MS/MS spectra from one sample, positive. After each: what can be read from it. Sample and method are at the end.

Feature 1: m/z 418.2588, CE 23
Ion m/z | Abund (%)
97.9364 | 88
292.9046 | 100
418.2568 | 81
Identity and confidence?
Best ion formula, uncertain: C24H36NO5+. Another ion of the same compound would help confirm this. RT = 16.0 min

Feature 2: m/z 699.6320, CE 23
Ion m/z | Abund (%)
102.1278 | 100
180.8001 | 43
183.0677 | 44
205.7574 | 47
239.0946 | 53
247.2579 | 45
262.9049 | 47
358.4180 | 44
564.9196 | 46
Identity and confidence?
The ion is C42H84NO6+. The selected precursor is its M+1 isotope peak. RT = 16.0 min

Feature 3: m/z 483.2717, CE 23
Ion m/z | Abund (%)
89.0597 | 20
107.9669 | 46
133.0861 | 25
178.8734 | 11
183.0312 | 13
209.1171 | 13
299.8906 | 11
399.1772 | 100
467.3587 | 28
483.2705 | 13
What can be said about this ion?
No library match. Formula: undetermined. RT = 16.0 min

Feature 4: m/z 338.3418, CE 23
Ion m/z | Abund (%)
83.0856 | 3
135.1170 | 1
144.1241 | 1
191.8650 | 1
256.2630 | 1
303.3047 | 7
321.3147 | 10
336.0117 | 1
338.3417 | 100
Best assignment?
Assigned ions: 321.3147 C22H41O+, 303.3047 C22H39+. A weak lead: FA 22:1 amide, C22H43NO, [M+H]+. Confidence 0.68. RT = 16.0 min

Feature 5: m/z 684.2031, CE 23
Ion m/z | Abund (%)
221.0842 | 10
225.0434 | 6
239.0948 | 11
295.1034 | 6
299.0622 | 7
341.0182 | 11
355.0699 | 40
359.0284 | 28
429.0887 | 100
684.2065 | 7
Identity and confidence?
Likely siloxane background ion. Confidence 0.95. RT = 16.0 min

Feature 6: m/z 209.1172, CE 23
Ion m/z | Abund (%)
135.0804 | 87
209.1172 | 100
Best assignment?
Ion C12H17O3+, likely [M+H]+ of C12H16O3; structure open. Confidence 0.70. RT = 16.0 min

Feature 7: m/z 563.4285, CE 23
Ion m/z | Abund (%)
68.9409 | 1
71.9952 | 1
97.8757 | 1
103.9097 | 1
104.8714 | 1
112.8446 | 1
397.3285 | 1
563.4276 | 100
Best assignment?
Best ion formula, uncertain: C32H60NaO6+. This scan alone may not settle the call. RT = 16.0 min

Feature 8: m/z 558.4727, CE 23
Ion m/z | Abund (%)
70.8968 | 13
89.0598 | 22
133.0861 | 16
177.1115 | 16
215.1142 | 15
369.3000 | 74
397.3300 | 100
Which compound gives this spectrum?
Best ion formula, uncertain: C32H64NO6+. RT = 16.0 min

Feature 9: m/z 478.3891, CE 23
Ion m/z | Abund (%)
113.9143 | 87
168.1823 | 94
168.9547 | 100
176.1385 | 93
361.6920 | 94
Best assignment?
Best ion formula, uncertain: C29H52NO4+. Much of the strong signal is not assigned to this ion. RT = 16.0 min

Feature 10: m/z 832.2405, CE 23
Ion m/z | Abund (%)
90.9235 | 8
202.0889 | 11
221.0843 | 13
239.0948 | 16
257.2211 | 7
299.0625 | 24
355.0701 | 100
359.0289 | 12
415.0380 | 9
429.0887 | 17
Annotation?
Likely siloxane background ion. Confidence 0.95. RT = 16.0 min

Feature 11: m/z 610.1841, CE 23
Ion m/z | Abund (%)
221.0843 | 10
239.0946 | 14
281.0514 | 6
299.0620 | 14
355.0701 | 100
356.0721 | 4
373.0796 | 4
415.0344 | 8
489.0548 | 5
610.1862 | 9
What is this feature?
Likely siloxane background ion. Confidence 0.95. RT = 16.0 min

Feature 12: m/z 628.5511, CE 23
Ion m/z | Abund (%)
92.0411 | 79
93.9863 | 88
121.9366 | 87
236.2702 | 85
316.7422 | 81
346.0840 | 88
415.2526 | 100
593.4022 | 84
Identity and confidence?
Best ion formula, uncertain: C37H74NO6+. This scan alone may not settle the call. Much of the strong signal is not assigned to this ion. RT = 16.0 min

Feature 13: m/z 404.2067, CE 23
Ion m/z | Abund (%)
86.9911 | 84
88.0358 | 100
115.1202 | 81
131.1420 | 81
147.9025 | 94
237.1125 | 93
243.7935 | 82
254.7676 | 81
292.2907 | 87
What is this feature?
Best ion formula, uncertain: C22H30NO6+. This scan alone may not settle the call. Much of the strong signal is not assigned to this ion. RT = 16.0 min

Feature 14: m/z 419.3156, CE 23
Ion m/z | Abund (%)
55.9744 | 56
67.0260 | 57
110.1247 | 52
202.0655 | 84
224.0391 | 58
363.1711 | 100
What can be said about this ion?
Best ion formula, uncertain: C26H43O4+. This scan alone may not settle the call. Much of the strong signal is not assigned to this ion. RT = 16.0 min

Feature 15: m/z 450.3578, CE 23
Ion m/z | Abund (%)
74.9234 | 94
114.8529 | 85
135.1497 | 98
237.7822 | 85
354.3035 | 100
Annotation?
Best ion formula, uncertain: C27H48NO4+. Much of the strong signal is not assigned to this ion. RT = 16.0 min

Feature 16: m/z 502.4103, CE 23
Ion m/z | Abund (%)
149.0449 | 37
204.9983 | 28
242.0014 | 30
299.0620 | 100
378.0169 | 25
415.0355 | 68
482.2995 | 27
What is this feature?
Likely siloxane background ion. Confidence 0.95. The spectrum may be mixed. RT = 16.0 min

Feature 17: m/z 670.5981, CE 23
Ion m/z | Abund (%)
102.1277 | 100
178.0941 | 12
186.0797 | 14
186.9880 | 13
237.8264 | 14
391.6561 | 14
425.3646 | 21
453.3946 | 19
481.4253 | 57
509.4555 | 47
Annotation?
The ion is C40H80NO6+. Likely class: Glycerolipids. This scan alone may not settle the call. Confidence 0.97. RT = 16.1 min

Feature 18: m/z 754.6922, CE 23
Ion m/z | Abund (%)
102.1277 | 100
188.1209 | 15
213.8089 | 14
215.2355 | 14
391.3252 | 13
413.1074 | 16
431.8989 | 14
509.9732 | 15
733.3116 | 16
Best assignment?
Best ion formula, uncertain: C46H92NO6+. RT = 16.1 min

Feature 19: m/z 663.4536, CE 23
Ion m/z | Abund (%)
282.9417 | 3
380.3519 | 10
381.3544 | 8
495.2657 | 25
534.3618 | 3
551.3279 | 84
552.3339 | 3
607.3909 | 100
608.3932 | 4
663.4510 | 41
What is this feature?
Fragment formulas: 607.3909 C38H56O4P+, 551.3279 C34H48O4P+, 495.2657 C30H40O4P+. [M+H]+ of C42H63O4P, probably Tris(2,4-di-tert-butylphenyl)phosphate, CC(C)(C)c1ccc(OP(=O)(Oc2ccc(C(C)(C)C)cc2C(C)(C)C)Oc2ccc(C(C)(C)C)cc2C(C)(C)C)c(C(C)(C)C)c1. Likely class: Organic phosphoric acids and derivatives. Confidence 0.78. RT = 16.1 min.
Possible structures for C42H63O4P [M+H]+ (probability): Tris(2,4-di-tert-butylphenyl)phosphate, CC(C)(C)c1ccc(OP(=O)(Oc2ccc(C(C)(C)C)cc2C(C)(C)C)Oc2ccc(C(C)(C)C)cc2C(C)(C)C)c(C(C)(C)C)c1 78%; something else 22%

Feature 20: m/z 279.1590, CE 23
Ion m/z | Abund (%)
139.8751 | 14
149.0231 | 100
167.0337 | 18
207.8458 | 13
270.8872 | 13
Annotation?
Fragment formulas: 167.0337 C8H7O4+, 149.0231 C8H5O3+. Ion C16H23O4+, likely [M+H]+ of C16H22O4; structure open. Likely class: Benzene and substituted derivatives. Confidence 0.86. RT = 16.1 min.
Possible structures for C16H22O4 [M+H]+ (probability): Diisobutyl phthalate, CC(C)COC(=O)c1ccccc1C(=O)OCC(C)C 30%; Octyl hydrogen phthalate, CCCCCCCCOC(=O)c1ccccc1C(=O)O 5%; Dibutyl phthalate, CCCCOC(=O)c1ccccc1C(=O)OCCCC 4%; something else 61%

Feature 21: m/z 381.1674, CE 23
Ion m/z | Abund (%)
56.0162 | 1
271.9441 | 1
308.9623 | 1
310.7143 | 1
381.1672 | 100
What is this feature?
Best ion formula, uncertain: C21H26NaO5+. Another ion of the same compound would help confirm this. RT = 16.1 min

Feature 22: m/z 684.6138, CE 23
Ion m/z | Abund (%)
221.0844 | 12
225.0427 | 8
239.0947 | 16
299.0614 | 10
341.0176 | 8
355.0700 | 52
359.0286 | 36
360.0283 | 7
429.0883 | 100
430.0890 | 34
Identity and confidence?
Likely siloxane background ion. Confidence 0.95. The spectrum may be mixed. RT = 16.1 min

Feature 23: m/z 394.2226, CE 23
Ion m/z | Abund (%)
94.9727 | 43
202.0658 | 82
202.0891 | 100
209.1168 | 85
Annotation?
Best ion formula, uncertain: C21H32NO6+. Another ion of the same compound would help confirm this. Confidence 0.74. RT = 16.1 min

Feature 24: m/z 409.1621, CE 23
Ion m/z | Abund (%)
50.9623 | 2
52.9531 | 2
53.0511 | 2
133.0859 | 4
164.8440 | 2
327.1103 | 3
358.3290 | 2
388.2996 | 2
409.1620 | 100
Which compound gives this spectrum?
Best ion formula, uncertain: C22H26NaO6+. Another ion of the same compound would help confirm this. RT = 16.1 min

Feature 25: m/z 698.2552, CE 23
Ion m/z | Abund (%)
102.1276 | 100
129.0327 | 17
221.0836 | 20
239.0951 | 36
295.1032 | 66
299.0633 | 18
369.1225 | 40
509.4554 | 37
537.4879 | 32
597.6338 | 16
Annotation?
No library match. Formula: undetermined. The spectrum may be mixed. RT = 16.1 min

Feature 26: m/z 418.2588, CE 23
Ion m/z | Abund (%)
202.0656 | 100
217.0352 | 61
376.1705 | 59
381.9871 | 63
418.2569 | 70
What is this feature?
Best ion formula, uncertain: C24H36NO5+. RT = 16.1 min

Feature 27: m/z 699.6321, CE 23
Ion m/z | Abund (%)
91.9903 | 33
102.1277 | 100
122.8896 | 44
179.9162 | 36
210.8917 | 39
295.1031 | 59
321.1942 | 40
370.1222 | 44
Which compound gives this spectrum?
Best ion formula, uncertain: C42H84NO6+. The selected precursor is its M+1 isotope peak. RT = 16.1 min

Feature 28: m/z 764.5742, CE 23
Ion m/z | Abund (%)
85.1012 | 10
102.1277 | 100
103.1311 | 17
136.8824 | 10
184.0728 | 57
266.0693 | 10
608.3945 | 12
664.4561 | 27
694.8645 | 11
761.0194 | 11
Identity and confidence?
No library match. Formula: undetermined. RT = 16.1 min

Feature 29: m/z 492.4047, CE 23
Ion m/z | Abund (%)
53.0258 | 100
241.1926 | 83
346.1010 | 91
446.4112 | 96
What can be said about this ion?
Best ion formula, uncertain: C30H54NO4+. This scan alone may not settle the call. RT = 16.1 min

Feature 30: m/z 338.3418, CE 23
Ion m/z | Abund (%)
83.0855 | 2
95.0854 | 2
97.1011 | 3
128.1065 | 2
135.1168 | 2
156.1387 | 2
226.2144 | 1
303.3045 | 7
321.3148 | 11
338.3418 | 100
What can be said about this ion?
Fragment formulas: 321.3148 C22H41O+, 303.3045 C22H39+. A weak lead: FA 22:1 amide, C22H43NO, [M+H]+. Confidence 0.67. RT = 16.1 min

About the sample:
Source: Homo sapiens
Mass spectrometer: Thermo Orbitrap Exploris 240
Time: 72 hours post infection
Strain: HFF-hTERT fibroblasts
Treatment: HCMV infection (TB40/E-GFP)
Material: cultured fibroblast cells
This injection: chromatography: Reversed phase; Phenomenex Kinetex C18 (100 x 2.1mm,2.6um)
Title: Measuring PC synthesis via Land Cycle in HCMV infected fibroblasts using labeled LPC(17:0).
